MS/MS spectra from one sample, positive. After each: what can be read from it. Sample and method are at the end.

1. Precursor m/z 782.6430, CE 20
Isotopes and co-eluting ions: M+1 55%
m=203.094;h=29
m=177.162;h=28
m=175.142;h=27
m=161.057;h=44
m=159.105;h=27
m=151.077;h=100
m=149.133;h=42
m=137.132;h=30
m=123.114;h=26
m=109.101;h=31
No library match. No formula scored well. Fragments with one fitting formula: 137.132 C10H17+, 109.101 C8H13+. Elutes at 6.5 min.

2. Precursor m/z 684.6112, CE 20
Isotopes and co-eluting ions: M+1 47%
m=496.440;h=25
m=495.435;h=91
m=468.407;h=50
m=467.406;h=100 <C29H55O4+>
m=439.360;h=19
m=412.342;h=19 <C24H46NO4+>
m=411.349;h=48 <C25H47O4+>
m=183.164;h=19
m=155.143;h=15 <C10H19O+>
m=109.097;h=18
The ion is C41H82NO6+. Likely class: Glycerolipids. This scan alone may not settle the call. (p = 0.98). Elutes at 6.6 min.

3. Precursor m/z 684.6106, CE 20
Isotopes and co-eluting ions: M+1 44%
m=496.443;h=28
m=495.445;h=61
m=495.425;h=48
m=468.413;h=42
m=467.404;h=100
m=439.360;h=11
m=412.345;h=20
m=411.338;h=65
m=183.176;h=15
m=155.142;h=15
The ion is C41H82NO6+. This scan alone may not settle the call. Elutes at 6.6 min.

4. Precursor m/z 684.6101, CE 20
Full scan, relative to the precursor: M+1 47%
m=496.411;h=14
m=495.452;h=41
m=495.428;h=71
m=468.411;h=27
m=467.411;h=100 <C29H55O4+>
m=411.353;h=35
m=411.335;h=35
m=239.241;h=14
m=155.153;h=15
m=109.103;h=14
The ion is C41H82NO6+. Likely class: Glycerolipids. This scan alone may not settle the call. (p = 0.97). Elutes at 6.7 min.

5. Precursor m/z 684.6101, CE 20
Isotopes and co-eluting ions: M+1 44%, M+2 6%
m=496.439;h=27 <C30H58NO4+ (C11H24O2 lost)>
m=495.440;h=98 <C31H59O4+ (C10H23NO2 lost)>
m=468.412;h=29
m=467.405;h=100
m=411.345;h=56 <C25H47O4+>
m=387.672;h=12
m=183.174;h=10 <C12H23O+>
m=155.137;h=11
m=137.125;h=21
m=109.102;h=10 <C8H13+>
The ion is C41H82NO6+. Likely class: Glycerolipids. This scan alone may not settle the call. (p = 0.97). Elutes at 6.7 min.

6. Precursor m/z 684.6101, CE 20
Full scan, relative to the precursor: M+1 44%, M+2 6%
m=496.429;h=28
m=495.451;h=65
m=495.428;h=60
m=495.413;h=25
m=468.403;h=32 <C28H54NO4+>
m=467.409;h=100 <C29H55O4+>
m=412.349;h=15
m=411.356;h=38
m=411.334;h=33
m=137.131;h=15
The ion is C41H82NO6+. Likely class: Glycerolipids. This scan alone may not settle the call. (p = 0.96). Elutes at 6.7 min.

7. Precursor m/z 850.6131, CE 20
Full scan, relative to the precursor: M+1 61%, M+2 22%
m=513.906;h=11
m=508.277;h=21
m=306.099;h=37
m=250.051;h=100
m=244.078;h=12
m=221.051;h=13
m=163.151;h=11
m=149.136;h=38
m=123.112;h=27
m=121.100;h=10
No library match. No formula scored well. Elutes at 6.7 min.

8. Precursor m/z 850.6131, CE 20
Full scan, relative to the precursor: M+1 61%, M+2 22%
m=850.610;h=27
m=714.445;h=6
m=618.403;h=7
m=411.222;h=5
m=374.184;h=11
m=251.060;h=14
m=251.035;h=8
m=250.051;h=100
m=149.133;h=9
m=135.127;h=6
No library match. No formula scored well. Elutes at 6.7 min.

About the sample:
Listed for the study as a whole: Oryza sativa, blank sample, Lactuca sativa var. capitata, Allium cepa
Mass spectrometer: Waters Xevo G2 Q-Tof
This injection: organism: Laurus nobilis; tissue: leaf
Title: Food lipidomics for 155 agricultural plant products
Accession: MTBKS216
